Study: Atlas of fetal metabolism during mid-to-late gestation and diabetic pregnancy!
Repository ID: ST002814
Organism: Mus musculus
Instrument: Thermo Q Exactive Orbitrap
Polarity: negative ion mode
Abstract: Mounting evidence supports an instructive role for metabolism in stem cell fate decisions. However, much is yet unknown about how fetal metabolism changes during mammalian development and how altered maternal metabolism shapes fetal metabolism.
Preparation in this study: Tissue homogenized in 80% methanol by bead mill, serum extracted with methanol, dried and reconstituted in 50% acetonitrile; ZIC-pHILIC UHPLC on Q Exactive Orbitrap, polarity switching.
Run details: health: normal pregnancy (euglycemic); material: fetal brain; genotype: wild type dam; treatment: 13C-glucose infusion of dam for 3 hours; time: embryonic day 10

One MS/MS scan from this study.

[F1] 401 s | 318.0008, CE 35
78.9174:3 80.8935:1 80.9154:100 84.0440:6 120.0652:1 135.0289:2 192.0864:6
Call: Reads as inorganic or metal-containing ion.
